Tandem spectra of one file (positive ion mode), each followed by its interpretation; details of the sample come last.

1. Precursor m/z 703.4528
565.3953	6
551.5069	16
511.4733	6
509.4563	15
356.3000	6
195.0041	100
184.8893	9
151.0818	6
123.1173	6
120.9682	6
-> Ion C35H69NaO10P+, likely [M+Na]+ of C35H69O10P; structure open. Likely class: Glycerophospholipids. Estimated probability 0.77. tR 7.8 min.
Peaks: 120.9682 = C2H2O4P+; 123.1173 = C9H15+; 511.4733 = C32H63O4+; 551.5069 = C33H68NaO4+

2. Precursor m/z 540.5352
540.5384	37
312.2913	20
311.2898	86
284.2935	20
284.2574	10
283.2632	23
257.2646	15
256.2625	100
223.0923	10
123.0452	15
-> Ion formula probably C34H70NO3+. Estimated probability 0.75. tR 11.6 min.
Peaks: 256.2625 = C16H34NO+; 283.2632 = C18H35O2+; 284.2574 = C17H34NO2+; 284.2935 = C18H38NO+; 540.5384 = C34H70NO3+ precursor

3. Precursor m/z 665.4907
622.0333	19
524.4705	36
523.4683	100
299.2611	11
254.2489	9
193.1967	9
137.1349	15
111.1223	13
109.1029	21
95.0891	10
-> A weak lead: PE 30:0, C35H70NO8P, [M+H]+. What was isolated is the M+1 isotope of that ion. Estimated probability 0.64. tR 7.2 min.

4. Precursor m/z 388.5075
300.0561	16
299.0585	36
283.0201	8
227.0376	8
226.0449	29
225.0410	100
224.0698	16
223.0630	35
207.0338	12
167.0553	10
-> Reads as siloxane background ion. Estimated probability 0.95. tR 6.4 min.

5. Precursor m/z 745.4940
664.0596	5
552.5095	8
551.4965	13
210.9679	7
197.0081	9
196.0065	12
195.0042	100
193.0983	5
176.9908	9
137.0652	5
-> Ion C38H75NaO10P+, likely [M+Na]+ of C38H75O10P; structure open. Likely class: Glycerophospholipids. Estimated probability 0.87. tR 8.0 min.

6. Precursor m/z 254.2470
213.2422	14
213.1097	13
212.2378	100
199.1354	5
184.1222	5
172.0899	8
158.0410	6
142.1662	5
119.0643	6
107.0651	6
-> Ion formula probably C16H32NO+. Estimated probability 0.69. tR 12.3 min.
Peaks: 212.2378 = C14H30N+ (loss of C2H2O)

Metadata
Instrument: maXis
Study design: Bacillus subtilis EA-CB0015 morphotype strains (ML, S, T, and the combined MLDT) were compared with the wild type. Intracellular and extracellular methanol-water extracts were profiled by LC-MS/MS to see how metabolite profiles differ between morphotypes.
Sample: run type: blank
Study: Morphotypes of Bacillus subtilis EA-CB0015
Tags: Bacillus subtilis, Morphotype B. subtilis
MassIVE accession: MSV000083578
